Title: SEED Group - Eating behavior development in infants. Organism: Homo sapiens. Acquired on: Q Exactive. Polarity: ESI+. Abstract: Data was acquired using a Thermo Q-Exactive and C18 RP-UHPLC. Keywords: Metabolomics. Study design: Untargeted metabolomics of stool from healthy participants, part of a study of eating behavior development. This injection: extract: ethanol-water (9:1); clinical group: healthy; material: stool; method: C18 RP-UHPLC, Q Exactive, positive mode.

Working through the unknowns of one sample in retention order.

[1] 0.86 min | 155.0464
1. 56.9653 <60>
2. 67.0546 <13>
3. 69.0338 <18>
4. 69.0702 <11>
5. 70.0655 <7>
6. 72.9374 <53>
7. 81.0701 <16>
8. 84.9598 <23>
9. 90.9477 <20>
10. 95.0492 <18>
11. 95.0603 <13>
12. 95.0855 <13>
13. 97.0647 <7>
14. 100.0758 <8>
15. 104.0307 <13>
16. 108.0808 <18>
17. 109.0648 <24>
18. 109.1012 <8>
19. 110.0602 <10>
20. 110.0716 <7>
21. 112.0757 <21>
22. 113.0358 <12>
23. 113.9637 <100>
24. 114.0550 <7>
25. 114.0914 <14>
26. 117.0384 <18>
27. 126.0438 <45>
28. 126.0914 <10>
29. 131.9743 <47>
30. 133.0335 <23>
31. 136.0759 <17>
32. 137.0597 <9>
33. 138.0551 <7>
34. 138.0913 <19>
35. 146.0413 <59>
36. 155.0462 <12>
Precursor loses C2H2O to 113.0358. By mass alone: 95.0603 C5H7N2+, 69.0338 C4H5O+, 67.0546 C5H7+.

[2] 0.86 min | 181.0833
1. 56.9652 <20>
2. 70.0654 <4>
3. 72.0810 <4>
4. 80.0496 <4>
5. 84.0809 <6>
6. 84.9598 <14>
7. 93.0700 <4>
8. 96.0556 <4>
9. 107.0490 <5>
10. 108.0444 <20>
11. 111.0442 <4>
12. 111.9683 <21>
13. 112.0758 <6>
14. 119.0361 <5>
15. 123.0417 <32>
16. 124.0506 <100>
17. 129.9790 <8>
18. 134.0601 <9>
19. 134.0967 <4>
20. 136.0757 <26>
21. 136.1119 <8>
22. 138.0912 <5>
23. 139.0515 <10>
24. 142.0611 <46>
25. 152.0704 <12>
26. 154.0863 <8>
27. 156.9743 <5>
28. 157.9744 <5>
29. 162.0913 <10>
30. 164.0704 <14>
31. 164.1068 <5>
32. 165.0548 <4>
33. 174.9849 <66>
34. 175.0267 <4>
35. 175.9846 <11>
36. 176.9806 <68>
Best ion formula, uncertain: C8H14NaO3+. Another ion of the same compound would help confirm this.

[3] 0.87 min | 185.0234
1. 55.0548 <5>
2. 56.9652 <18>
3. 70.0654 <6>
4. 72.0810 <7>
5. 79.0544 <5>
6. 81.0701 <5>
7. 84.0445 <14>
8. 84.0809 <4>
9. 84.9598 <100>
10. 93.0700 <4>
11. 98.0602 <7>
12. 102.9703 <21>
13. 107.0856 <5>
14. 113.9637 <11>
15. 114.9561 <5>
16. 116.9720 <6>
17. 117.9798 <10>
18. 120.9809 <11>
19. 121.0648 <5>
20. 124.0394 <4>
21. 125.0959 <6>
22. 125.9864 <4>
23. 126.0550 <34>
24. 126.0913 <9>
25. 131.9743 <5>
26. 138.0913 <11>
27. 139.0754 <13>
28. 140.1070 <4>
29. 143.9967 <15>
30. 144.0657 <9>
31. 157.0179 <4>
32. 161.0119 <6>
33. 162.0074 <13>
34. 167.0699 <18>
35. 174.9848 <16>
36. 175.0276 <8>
Probably not a sample metabolite as such: calcium adduct ion, CaC5H9N2O3+. This scan alone may not settle the call. Estimated probability 0.91.
